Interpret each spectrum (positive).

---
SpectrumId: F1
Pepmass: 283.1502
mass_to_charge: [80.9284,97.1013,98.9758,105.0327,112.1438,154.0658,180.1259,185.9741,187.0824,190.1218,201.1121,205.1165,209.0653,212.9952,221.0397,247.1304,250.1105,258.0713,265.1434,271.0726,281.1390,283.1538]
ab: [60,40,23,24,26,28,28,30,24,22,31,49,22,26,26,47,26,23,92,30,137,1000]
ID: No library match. No formula scored well. Small ions: 97.1013 C7H13+. Elutes at 139 s.

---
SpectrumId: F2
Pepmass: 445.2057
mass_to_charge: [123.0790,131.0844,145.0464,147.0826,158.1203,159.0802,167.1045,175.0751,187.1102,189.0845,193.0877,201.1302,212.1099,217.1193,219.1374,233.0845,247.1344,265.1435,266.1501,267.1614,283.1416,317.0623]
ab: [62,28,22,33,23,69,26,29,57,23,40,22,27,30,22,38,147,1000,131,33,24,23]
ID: Likely dihydrophaseic acid 4-O-glucoside, CC(C=CC1(O)C2(C)COC1(C)CC(OC1OC(CO)C(O)C(O)C1O)C2)=CC(=O)O or a close isomer (C21H32O10, [M+H]+). This scan alone may not settle the call. Elutes at 143 s.
Peak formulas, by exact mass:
159.0802 = C11H11O+
265.1435 = C15H21O4+
266.1501 = C15H22O4+•
Possible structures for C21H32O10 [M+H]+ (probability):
77% dihydrophaseic acid 4-O-glucoside, CC(C=CC1(O)C2(C)COC1(C)CC(OC1OC(CO)C(O)C(O)C1O)C2)=CC(=O)O
23% none of these

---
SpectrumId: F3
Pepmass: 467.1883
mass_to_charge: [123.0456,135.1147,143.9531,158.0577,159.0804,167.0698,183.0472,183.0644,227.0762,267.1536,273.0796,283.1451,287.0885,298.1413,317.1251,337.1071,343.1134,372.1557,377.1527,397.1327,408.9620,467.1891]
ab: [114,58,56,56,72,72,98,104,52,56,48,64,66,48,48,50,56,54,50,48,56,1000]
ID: Ion formula C21H32NaO10+; adduct and structure open. Another ion of the same compound would help confirm this. Elutes at 143 s.

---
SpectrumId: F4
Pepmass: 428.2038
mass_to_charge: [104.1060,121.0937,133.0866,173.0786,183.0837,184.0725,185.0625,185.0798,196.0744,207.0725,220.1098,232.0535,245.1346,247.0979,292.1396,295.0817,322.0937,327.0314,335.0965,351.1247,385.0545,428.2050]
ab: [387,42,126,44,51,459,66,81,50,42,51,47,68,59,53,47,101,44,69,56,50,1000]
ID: Tentatively the lipid LPC 9:1;O2 (C17H34NO9P, [M+H]+). Elutes at 147 s.
Peak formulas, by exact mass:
104.1060 = C5H14NO+
133.0866 = C6H13O3+
184.0725 = C5H15NO4P+
185.0798 = C9H13O4+
196.0744 = C13H10NO+
220.1098 = C9H19NO3P+
428.2050 = C17H35NO9P+ precursor

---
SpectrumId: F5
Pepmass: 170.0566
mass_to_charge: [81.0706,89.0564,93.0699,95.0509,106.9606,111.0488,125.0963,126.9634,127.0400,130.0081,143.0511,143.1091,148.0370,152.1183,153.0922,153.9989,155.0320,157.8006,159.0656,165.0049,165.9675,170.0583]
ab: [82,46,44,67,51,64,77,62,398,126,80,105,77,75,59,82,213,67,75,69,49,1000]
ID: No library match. No formula scored well. Small ions: 93.0699 C7H9+. Elutes at 150 s.

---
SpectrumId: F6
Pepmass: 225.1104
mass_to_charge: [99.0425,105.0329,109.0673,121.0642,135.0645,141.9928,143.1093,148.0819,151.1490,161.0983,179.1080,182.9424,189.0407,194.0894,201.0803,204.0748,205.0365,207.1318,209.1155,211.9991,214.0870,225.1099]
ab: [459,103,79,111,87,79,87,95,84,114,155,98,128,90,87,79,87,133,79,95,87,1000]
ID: Ion formula probably C10H18NaO4+. This scan alone may not settle the call. Elutes at 151 s.

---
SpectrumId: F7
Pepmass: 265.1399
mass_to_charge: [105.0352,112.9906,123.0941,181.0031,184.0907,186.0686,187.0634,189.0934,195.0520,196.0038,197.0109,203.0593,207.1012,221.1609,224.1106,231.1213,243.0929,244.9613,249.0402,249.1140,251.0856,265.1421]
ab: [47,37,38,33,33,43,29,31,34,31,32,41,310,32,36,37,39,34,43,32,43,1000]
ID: Ion formula probably C13H22NaO4+. This scan alone may not settle the call. Elutes at 151 s.

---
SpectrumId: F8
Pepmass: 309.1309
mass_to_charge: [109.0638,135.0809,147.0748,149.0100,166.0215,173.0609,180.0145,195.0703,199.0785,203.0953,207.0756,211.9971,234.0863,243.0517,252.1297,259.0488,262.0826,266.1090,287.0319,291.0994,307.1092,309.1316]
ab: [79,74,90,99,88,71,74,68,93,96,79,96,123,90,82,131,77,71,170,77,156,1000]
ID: Ion formula probably C14H22NaO6+. This scan alone may not settle the call. Elutes at 151 s.

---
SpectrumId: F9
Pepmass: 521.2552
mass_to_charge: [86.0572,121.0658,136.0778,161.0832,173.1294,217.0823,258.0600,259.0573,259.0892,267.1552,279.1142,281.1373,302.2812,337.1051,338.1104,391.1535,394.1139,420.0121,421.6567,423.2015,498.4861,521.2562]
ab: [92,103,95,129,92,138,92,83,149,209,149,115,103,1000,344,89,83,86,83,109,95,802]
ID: Ion formula probably C22H42NaO12+. Another ion of the same compound would help confirm this. Elutes at 152 s.

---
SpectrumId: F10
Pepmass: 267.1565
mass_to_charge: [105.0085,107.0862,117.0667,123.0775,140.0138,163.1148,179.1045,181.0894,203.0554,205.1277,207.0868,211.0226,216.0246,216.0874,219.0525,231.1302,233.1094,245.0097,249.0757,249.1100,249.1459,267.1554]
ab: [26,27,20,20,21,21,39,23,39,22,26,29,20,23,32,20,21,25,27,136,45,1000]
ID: Ion formula probably C13H24NaO4+. This scan alone may not settle the call. Elutes at 153 s.

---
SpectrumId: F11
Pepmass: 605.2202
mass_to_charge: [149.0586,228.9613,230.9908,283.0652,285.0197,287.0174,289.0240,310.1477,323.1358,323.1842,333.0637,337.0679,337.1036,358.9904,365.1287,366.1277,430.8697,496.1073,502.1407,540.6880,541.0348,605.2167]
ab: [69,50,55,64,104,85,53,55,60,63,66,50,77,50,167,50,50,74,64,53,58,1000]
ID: Tentatively Lyoniresinol 9'-glucoside, COc1cc(C2c3c(cc(OC)c(O)c3OC)CC(CO)C2COC2OC(CO)C(O)C(O)C2O)cc(OC)c1O or a related isomer (C28H38O13, [M+Na]+). This scan alone may not settle the call. Elutes at 155 s.
Peak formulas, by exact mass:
149.0586 = C9H9O2+
283.0652 = C9H15O10+
285.0197 = C9H10NaO9+
337.0679 = C17H14NaO6+
337.1036 = C18H18NaO5+
365.1287 = C11H25O13+
366.1277 = C16H23NaO8+•
605.2167 = C28H38NaO13+ precursor
Possible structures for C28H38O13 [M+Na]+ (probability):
54% Lyoniresinol 9'-glucoside, COc1cc(C2c3c(cc(OC)c(O)c3OC)CC(CO)C2COC2OC(CO)C(O)C(O)C2O)cc(OC)c1O
5% Lyoniresinol 9-glucoside, COc1cc(C2c3c(cc(OC)c(O)c3OC)CC(COC3OC(CO)C(O)C(O)C3O)C2CO)cc(OC)c1O
41% none of these

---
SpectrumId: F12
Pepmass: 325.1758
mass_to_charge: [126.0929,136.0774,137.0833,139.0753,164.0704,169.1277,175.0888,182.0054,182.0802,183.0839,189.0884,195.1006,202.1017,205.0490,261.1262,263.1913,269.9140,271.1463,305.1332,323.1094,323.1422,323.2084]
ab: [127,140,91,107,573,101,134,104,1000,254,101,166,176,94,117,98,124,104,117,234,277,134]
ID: Ion formula probably C16H25N2O5+. Elutes at 156 s.

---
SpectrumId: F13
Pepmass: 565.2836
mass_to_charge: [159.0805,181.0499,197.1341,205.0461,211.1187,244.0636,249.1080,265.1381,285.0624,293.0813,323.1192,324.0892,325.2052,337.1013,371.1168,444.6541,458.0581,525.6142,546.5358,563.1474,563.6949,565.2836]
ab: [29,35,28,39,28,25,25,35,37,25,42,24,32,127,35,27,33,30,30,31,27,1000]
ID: Ion formula probably C24H46NaO13+. Another ion of the same compound would help confirm this. Elutes at 157 s.

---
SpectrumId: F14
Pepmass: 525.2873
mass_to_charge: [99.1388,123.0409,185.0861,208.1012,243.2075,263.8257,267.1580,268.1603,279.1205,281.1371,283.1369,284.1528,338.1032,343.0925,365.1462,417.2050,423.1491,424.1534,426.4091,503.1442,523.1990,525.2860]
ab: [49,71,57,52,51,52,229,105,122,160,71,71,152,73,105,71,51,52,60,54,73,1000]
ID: Ion formula C22H46NaO12+; adduct and structure open. Another ion of the same compound would help confirm this. Elutes at 158 s.

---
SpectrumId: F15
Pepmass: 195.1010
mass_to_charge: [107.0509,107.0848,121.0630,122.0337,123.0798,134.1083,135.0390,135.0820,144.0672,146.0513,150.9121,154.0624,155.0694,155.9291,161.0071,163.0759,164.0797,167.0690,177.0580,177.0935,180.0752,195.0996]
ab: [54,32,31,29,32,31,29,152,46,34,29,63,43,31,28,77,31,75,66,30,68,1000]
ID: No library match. No formula scored well. Neutral losses: C2H4 to 167.0690. Small ions: 107.0848 C8H11+. Elutes at 160 s.

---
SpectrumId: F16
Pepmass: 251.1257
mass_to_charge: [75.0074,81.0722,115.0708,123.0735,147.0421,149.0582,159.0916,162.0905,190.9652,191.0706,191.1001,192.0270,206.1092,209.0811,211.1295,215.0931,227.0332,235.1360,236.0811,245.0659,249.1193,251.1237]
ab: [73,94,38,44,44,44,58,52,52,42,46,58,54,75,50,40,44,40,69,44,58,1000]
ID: Ion formula probably C12H20NaO4+. This scan alone may not settle the call. Elutes at 160 s.

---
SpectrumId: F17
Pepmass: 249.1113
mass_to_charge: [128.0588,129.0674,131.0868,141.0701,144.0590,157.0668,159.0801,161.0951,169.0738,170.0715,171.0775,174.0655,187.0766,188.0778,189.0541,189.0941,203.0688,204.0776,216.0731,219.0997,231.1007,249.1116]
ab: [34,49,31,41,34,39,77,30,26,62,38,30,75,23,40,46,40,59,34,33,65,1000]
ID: Ion formula C14H17O4+; adduct and structure open. Elutes at 162 s.

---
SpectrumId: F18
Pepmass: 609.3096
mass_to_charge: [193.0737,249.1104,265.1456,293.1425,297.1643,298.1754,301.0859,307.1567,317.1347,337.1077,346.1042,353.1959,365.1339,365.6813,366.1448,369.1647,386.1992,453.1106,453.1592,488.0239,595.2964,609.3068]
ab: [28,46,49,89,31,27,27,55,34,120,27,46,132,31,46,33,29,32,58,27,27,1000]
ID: Ion formula C26H50NaO14+; adduct and structure open. Another ion of the same compound would help confirm this. Elutes at 162 s.

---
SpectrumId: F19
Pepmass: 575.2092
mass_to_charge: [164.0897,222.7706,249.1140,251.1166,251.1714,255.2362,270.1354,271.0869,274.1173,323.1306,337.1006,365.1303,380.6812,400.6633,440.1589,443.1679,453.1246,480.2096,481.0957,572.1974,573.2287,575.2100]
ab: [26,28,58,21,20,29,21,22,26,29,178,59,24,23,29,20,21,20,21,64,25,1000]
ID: Ion formula probably C27H36NaO12+. This scan alone may not settle the call. Elutes at 163 s.

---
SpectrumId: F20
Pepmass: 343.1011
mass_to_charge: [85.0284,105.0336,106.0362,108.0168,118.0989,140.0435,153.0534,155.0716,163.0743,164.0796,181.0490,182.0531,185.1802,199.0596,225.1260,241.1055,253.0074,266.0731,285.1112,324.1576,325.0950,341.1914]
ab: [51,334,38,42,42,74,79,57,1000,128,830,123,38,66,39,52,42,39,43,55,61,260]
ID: Ion formula probably C15H19O9+. This scan alone may not settle the call. Elutes at 164 s.
Peak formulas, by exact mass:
85.0284 = C4H5O2+
105.0336 = C7H5O+
163.0743 = C10H11O2+
181.0490 = C9H9O4+
199.0596 = C9H11O5+
241.1055 = C12H17O5+

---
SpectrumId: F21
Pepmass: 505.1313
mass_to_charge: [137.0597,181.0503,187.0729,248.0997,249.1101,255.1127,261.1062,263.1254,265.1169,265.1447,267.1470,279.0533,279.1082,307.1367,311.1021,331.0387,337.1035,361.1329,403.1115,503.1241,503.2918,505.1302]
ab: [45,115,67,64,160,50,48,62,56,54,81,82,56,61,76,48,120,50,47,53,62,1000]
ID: Ion formula probably C22H26NaO12+. This scan alone may not settle the call. Elutes at 164 s.
Peak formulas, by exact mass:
137.0597 = C8H9O2+
181.0503 = C9H9O4+
187.0729 = C10H12NaO2+
249.1101 = C12H18NaO4+
263.1254 = C13H20NaO4+
279.1082 = C11H19O8+
337.1035 = C18H18NaO5+
Possible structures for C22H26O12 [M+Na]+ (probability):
8% COc1cc(OC2OC(COC(=O)c3cc(OC)c(O)c(OC)c3)C(O)C(O)C2O)ccc1O
6% 4-Hydroxy-2-methoxyphenol 1-O-(6-O-syringoyl)glucoside, COc1cc(O)ccc1OC1OC(COC(=O)c2cc(OC)c(O)c(OC)c2)C(O)C(O)C1O
3% COc1ccc(OC2OC(COC(=O)c3cc(OC)c(O)c(OC)c3)C(O)C(O)C2O)c(O)c1
83% none of these

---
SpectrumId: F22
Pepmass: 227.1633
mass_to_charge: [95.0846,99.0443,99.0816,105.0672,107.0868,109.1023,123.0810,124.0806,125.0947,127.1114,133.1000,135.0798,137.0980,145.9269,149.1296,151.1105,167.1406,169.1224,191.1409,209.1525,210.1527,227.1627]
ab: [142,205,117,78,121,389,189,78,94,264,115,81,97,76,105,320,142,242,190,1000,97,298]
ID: C13H23O3+; most likely C13H22O3 as [M+H]+. No structure assigned. This scan alone may not settle the call. Elutes at 166 s.
Peak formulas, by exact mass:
95.0846 = C7H11+
99.0443 = C5H7O2+
123.0810 = C8H11O+
127.1114 = C8H15O+
133.1000 = C10H13+
169.1224 = C10H17O2+
209.1525 = C13H21O2+
227.1627 = C13H23O3+ precursor

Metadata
Organism: Homo sapiens
Mass spectrometer: maXis
Study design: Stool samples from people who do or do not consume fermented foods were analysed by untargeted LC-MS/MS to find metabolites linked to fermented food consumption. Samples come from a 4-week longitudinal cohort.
Material: feces
Dataset: Danone fermentation study
Repository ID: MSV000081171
